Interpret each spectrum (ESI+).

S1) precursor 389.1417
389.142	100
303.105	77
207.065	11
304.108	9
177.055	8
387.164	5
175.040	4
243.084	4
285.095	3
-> Likely formula C15H26O10 ([M+Na]+, ion C15H26NaO10+). Retention 1.7 min.
Peak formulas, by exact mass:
  389.142: C15H26NaO10+ (precursor)
  207.065: C11H11O4+ (C4H15NaO6 lost)
  177.055: C10H9O3+

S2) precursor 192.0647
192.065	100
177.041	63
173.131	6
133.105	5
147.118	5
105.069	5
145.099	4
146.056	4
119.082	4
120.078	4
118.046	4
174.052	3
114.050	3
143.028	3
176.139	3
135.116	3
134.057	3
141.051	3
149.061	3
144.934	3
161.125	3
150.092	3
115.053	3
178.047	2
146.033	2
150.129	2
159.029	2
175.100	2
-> Likely formula C10H9NO3 ([M+H]+, ion C10H10NO3+). Retention 1.7 min.
Peak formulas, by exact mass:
  192.065: C10H10NO3+ (precursor)
  177.041: C9H7NO3+•
  115.053: C9H7+ (CH3NO3 lost)
  105.069: C8H9+ (C2HNO3 lost)

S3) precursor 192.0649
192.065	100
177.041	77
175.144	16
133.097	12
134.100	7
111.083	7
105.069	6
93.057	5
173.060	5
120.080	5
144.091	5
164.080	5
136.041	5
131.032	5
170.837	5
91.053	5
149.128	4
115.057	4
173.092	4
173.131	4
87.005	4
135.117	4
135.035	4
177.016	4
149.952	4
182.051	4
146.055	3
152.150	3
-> Likely formula C10H9NO3 ([M+H]+, ion C10H10NO3+). Retention 1.8 min.
Peak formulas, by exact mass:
  192.065: C10H10NO3+ (precursor)
  177.041: C9H7NO3+•
  120.080: C8H10N+ (C2O3 lost)
  105.069: C8H9+ (C2HNO3 lost)
  91.053: C7H7+ (C3H3NO3 lost)

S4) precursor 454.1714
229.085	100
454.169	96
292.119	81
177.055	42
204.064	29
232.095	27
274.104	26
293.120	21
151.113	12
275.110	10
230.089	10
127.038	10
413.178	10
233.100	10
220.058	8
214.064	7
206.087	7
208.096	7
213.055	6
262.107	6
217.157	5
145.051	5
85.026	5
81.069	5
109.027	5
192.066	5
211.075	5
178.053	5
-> Likely formula C21H27NO10 ([M+H]+, ion C21H28NO10+). A better scan would help confirm this. Retention 1.8 min.
Peak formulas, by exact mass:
  454.169: C21H28NO10+ (precursor)
  274.104: C15H16NO4+ (C6H12O6 lost)
  262.107: C14H16NO4+ (C7H12O6 lost)
  232.095: C13H14NO3+
  229.085: C14H13O3+
  217.157: C15H21O+
  213.055: C13H9O3+
  211.075: C14H11O2+
  208.096: C11H14NO3+
  204.064: C11H10NO3+
  192.066: C10H10NO3+
  177.055: C10H9O3+
  127.038: C6H7O3+
  109.027: C6H5O2+
  81.069: C6H9+

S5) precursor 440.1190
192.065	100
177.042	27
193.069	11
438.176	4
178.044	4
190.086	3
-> Likely formula C19H21NO11 ([M+H]+, ion C19H22NO11+). Class: Organooxygen compounds. Retention 1.8 min.
Peak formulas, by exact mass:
  192.065: C10H10NO3+
  177.042: C9H7NO3+•

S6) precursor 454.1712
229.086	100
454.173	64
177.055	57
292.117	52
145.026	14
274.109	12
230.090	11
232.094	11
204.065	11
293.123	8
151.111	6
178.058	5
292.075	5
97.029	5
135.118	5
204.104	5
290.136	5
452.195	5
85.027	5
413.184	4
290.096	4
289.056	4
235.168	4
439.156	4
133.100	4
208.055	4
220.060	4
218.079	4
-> Likely formula C21H27NO10 ([M+H]+, ion C21H28NO10+). A better scan would help confirm this. Retention 1.8 min.
Peak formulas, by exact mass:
  454.173: C21H28NO10+ (precursor)
  292.117: C15H18NO5+ (C6H10O5 lost)
  290.136: C16H20NO4+ (C5H8O6 lost)
  289.056: C11H13O9+ (C10H15NO lost)
  229.086: C14H13O3+
  204.065: C11H10NO3+
  177.055: C10H9O3+
  151.111: C10H15O+
  97.029: C5H5O2+

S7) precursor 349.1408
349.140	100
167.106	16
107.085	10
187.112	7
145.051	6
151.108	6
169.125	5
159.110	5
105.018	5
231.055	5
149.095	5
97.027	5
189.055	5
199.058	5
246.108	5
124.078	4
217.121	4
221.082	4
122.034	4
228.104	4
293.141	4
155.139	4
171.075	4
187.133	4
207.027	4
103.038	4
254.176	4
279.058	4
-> Ion formula probably C20H22NaO4+. A better scan would help confirm this. Retention 1.8 min.

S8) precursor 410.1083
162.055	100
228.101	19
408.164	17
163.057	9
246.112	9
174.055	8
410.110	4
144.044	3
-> Likely formula C18H19NO10 ([M+H]+, ion C18H20NO10+). Retention 1.8 min.
Peak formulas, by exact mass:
  410.110: C18H20NO10+ (precursor)
  246.112: C14H16NO3+ (C4H4O7 lost)
  228.101: C14H14NO2+ (C4H6O8 lost)
  174.055: C10H8NO2+
  162.055: C9H8NO2+
Ranked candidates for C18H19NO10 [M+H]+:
  O=C(O)CC(=O)OCC1OC(Oc2cccc3ccc(O)nc23)C(O)C(O)C1O (in silico) (12%)
  other (88%)

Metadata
Species: Citrus sinensis
Mass spectrometer: maXis 4G
Preparation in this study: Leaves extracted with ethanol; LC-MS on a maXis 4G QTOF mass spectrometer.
Method: maXis 4G LC-MS
Extract: ethanol
Material: leaf
Dataset: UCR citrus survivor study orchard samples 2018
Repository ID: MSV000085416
